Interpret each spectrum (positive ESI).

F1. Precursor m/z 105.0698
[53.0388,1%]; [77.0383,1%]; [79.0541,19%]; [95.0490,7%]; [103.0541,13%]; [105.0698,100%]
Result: The ion is C8H9+. Elutes at 3.8 min.

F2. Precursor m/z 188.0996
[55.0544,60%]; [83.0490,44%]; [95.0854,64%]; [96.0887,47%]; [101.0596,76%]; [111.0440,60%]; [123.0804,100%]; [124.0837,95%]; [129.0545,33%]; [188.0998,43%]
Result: C9H15O4+; most likely C9H14O4 as [M+H]+. No structure assigned. What was isolated is the M+1 isotope of that ion. Elutes at 3.8 min.

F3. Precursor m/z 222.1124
[58.0653,42%] C3H8N+; [93.0570,21%] C6H7N+•; [106.0651,12%] C7H8N+; [119.0492,36%] C8H7O+; [135.0441,28%] C8H7O2+ (C4H9NO lost); [176.1434,28%]; [178.1221,24%] C11H16NO+ (CO2 lost); [187.0962,14%]; [204.1381,100%]; [222.1129,76%] C12H16NO3+ (precursor)
Result: Ion formula probably C12H16NO3+. Elutes at 3.8 min.

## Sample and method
Source: Mus musculus
Instrument: Q Exactive
Study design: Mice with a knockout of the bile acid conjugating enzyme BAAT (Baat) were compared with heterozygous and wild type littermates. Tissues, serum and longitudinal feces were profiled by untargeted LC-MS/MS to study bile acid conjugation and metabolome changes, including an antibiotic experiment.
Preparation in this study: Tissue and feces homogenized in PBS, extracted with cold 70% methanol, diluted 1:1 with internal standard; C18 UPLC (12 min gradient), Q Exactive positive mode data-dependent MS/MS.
Extract: 70% methanol
Material: blood serum
Dataset: BAAT knockout mouse metabolome
